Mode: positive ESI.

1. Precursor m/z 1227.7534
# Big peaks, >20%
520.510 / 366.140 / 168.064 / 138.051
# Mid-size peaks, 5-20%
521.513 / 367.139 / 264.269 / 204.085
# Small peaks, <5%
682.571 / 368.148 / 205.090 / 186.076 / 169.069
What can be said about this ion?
Tentatively CCCCCCCCCCCCCC=CC(O)C(COC1OC(CO)C(OC2OC(CO)C(OC3OC(CO)C(O)C(O)C3NC(C)=O)C(OC3OC(CO)C(O)C(O)C3O)C2O)C(O)C1O)NC(=O)CCCCCCCCCCCCCCC or a related isomer (C60H110N2O23, [M+H]+). RT 656 s.
Assigned peaks: 368.148 C21H22NO5+; 367.139 C18H23O8+; 366.140 C14H24NO10+; 264.269 C18H34N+; 204.085 C8H14NO5+; 186.076 C8H12NO4+; 168.064 C8H10NO3+

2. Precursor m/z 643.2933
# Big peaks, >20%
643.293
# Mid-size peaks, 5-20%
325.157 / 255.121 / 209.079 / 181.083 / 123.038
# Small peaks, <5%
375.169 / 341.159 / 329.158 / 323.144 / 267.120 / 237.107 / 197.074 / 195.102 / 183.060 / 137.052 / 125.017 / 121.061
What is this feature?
The ion is C33H50NaO7P2+. Another ion of the same compound would help confirm this. RT 667 s.

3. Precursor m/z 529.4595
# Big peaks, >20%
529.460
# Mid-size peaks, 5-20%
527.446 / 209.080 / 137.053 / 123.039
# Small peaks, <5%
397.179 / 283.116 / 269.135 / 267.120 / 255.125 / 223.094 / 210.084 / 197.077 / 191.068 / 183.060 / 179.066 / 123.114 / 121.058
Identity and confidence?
Ion formula probably C33H62NaO3+. Another ion of the same compound would help confirm this. RT 721 s.

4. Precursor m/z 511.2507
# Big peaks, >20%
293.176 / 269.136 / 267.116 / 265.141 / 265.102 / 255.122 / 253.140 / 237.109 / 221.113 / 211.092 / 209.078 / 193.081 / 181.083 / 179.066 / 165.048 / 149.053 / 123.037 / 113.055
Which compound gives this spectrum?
Ion formula probably C22H35N6O8+. This spectrum alone may not be enough to confirm it. RT 676 s.
Assigned peaks: 293.176 C17H25O4+; 255.122 C13H19O5+; 253.140 C10H17N6O2+; 237.109 C9H13N6O2+; 193.081 C6H13N2O5+; 179.066 C5H11N2O5+
Structure candidates for C22H34N6O8 [M+H]+, most likely first: CC(NC(=O)C1CCCN1C(=O)CNC(=O)C1CC(O)CN1C(=O)C1CCCN1C(=O)CN)C(=O)O 32%; other 68%

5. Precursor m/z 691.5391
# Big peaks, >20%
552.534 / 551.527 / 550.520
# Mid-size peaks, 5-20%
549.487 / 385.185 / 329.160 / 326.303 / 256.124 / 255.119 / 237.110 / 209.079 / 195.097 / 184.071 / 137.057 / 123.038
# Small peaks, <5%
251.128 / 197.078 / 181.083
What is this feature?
Ion formula probably C37H76N2O7P+. RT 695 s.
Assigned peaks: 552.534 C35H70NO3+; 550.520 C35H68NO3+; 326.303 C20H40NO2+; 251.128 C14H19O4+; 209.079 C11H13O4+

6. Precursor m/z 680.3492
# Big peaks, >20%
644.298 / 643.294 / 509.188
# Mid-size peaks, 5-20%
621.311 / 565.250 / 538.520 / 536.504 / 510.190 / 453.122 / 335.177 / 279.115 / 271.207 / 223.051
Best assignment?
Not annotated. RT 668 s.

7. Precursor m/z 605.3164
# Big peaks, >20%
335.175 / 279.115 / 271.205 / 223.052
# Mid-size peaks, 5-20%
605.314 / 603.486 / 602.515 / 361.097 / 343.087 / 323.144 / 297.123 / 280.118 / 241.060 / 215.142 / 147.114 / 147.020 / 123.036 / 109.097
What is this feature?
[M+H]+ of C33H50O6P2; best candidate, uncertain: Bis (2,4-di-tert-butylphenyl) pentaerythritol diphosphite, CC(C)(C)c1ccc(OP2OCC3(CO2)COP(Oc2ccc(C(C)(C)C)cc2C(C)(C)C)OC3)c(C(C)(C)C)c1. Likely class: Benzene and substituted derivatives. RT 751 s.
Assigned peaks: 605.314 C33H51O6P2+ (precursor); 361.097 C15H23O6P2+; 271.205 C19H27O+; 215.142 C15H19O+; 147.020 C5H8O3P+
Structure candidates for C33H50O6P2 [M+H]+, most likely first: Bis (2,4-di-tert-butylphenyl) pentaerythritol diphosphite, CC(C)(C)c1ccc(OP2OCC3(CO2)COP(Oc2ccc(C(C)(C)C)cc2C(C)(C)C)OC3)c(C(C)(C)C)c1 67%; CC(C)(C)c1ccc(C(C)(C)C)c(OP2OCC3(CO2)COP(Oc2cc(C(C)(C)C)ccc2C(C)(C)C)OC3)c1 5%; other 28%

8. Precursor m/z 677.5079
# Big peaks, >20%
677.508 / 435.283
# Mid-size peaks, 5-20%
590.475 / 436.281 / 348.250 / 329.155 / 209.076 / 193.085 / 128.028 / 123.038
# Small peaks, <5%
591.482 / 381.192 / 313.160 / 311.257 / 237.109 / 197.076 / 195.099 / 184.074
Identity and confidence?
Ion formula probably C37H70N2NaO7+. This spectrum alone may not be enough to confirm it. RT 743 s.
Assigned peaks: 677.508 C37H70N2NaO7+ (precursor); 435.283 C22H40N2NaO5+; 348.250 C19H35NNaO3+; 209.076 C6H13N2O6+; 197.076 C5H13N2O6+; 195.099 C9H16NaO3+; 193.085 C11H13O3+; 184.074 C12H10NO+
Structure candidates for C37H70N2O7 [M+Na]+, most likely first: CC(C)CCCCCCCCCCCC(=O)OC(CCCCCCCCCCCC(C)C)CC(=O)NCC(=O)NC(CO)C(=O)O 26%; NAGlySer 15:0/17:0, CCCCCCCCCCCCCCC(=O)OC(CCCCCCCC)CCCCCCCC(=O)NCC(=O)NC(CO)C(=O)O 4%; CCCC(C)CCCCCCCCCC(CC(=O)NCC(=O)NC(CO)C(=O)O)OC(=O)CCCCCCCCCCCC(C)C 3%; other 67%

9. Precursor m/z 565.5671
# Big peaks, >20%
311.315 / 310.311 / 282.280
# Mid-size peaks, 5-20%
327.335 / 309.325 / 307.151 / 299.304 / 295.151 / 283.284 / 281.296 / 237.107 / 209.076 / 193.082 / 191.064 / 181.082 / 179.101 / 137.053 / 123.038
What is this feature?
Ion formula probably C36H73N2O2+. A better scan would help confirm this. RT 723 s.
Assigned peaks: 327.335 C20H43N2O+; 310.311 C20H40NO+; 309.325 C20H41N2+; 299.304 C18H39N2O+; 282.280 C18H36NO+
Structure candidates for C36H72N2O2 [M+H]+, most likely first: N-[2-(hexadecanoylamino)ethyl]octadecanamide, CCCCCCCCCCCCCCCCCC(=O)NCCNC(=O)CCCCCCCCCCCCCCC 15%; N-[4-(hexadecanoylamino)butyl]hexadecanamide, CCCCCCCCCCCCCCCC(=O)NCCCCNC(=O)CCCCCCCCCCCCCCC 7%; other 78%

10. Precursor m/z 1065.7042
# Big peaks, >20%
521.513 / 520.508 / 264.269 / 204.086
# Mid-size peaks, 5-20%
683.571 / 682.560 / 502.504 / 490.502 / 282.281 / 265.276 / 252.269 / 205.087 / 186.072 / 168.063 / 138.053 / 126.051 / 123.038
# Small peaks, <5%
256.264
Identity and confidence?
Tentatively CCCCCCCCCCCCCC=CC(O)C(COC1OC(CO)C(OC2OC(CO)C(O)C(OC3OC(CO)C(O)C(O)C3NC(C)=O)C2O)C(O)C1O)NC(=O)CCCCCCCCCCCCCCC or a related isomer (C54H100N2O18, [M+H]+). Likely class: Sphingolipids. RT 666 s.
Assigned peaks: 682.560 C40H76NO7+; 264.269 C18H34N+; 256.264 C16H34NO+; 252.269 C17H34N+; 204.086 C8H14NO5+
Structure candidates for C54H100N2O18 [M+H]+, most likely first: CCCCCCCCCCCCCC=CC(O)C(COC1OC(CO)C(OC2OC(CO)C(O)C(OC3OC(CO)C(O)C(O)C3NC(C)=O)C2O)C(O)C1O)NC(=O)CCCCCCCCCCCCCCC 18%; GA2 d18:1/16:0, CCCCCCCCCCCCCC=CC(O)C(COC1OC(CO)C(OC2OC(CO)C(OC3OC(CO)C(O)C(O)C3NC(C)=O)C(O)C2O)C(O)C1O)NC(=O)CCCCCCCCCCCCCCC 17%; other 65%

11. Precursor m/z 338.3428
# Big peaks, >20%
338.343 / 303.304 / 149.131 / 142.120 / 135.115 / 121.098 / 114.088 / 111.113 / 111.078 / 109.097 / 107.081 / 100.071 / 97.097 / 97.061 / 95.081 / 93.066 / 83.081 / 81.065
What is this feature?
Ion formula probably C22H44NO+. A better scan would help confirm this. Much of the strong signal is not assigned to this ion. RT 660 s.

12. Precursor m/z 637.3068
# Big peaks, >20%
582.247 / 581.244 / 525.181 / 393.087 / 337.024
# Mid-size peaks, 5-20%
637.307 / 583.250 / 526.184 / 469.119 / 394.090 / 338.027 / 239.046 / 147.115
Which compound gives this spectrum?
Ion formula probably C33H51O8P2+. RT 594 s.
Assigned peaks: 637.307 C33H51O8P2+ (precursor); 581.244 C29H43O8P2+; 525.181 C25H35O8P2+; 469.119 C21H27O8P2+; 393.087 C15H23O8P2+; 239.046 C11H12O4P+
Structure candidates for C33H50O8P2 [M+H]+, most likely first: CC(C)(C)c1ccc(OP2(=O)OCC3(CO2)COP(=O)(Oc2ccc(C(C)(C)C)cc2C(C)(C)C)OC3)c(C(C)(C)C)c1 47%; other 53%

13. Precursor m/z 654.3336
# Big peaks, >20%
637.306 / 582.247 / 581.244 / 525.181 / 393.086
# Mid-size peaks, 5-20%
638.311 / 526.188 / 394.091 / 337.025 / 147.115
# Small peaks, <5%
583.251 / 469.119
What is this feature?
Ion formula probably C33H54NO8P2+. This spectrum alone may not be enough to confirm it. RT 595 s.
Assigned peaks: 637.306 C33H51O8P2+; 581.244 C29H43O8P2+; 526.188 C25H36O8P2+•; 525.181 C25H35O8P2+; 469.119 C21H27O8P2+; 393.086 C15H23O8P2+
Structure candidates for C33H50O8P2 [M+NH4]+, most likely first: CC(C)(C)c1ccc(OP2(=O)OCC3(CO2)COP(=O)(Oc2ccc(C(C)(C)C)cc2C(C)(C)C)OC3)c(C(C)(C)C)c1 30%; other 70%

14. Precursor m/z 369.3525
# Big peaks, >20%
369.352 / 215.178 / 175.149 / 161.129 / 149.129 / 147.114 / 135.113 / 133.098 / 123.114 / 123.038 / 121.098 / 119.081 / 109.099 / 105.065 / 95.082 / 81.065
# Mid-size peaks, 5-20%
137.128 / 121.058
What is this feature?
The ion is C27H45+. Much of the strong signal is not assigned to this ion. RT 750 s.

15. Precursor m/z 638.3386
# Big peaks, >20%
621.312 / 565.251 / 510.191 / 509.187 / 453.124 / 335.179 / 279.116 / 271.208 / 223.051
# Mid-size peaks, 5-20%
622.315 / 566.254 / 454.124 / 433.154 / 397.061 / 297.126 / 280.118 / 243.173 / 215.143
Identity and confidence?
[M+NH4]+ of C33H50O7P2; best candidate, uncertain: CC(C)(C)c1ccc(OP2OCC3(CO2)COP(=O)(Oc2ccc(C(C)(C)C)cc2C(C)(C)C)OC3)c(C(C)(C)C)c1. RT 668 s.
Assigned peaks: 621.312 C33H51O7P2+; 509.187 C25H35O7P2+; 453.124 C21H27O7P2+; 433.154 C19H31O7P2+; 397.061 C17H19O7P2+; 335.179 C26H23+; 297.126 C22H17O+; 279.116 C22H15+; 243.173 C17H23O+; 223.051 C11H12O3P+; 215.143 C15H19O+
Structure candidates for C33H50O7P2 [M+NH4]+, most likely first: CC(C)(C)c1ccc(OP2OCC3(CO2)COP(=O)(Oc2ccc(C(C)(C)C)cc2C(C)(C)C)OC3)c(C(C)(C)C)c1 53%; other 47%

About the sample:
Source: Homo sapiens
MS platform: maXis
Preparation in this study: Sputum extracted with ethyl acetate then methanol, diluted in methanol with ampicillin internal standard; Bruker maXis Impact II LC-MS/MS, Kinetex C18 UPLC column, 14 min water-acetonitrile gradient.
Sample: clinical group: cystic fibrosis; extract: ethyl acetate and methanol; method: Bruker maXis Impact II, C18 reversed-phase LC-MS/MS; material: sputum
Title: Longitudinal CF Sputum Samples
MassIVE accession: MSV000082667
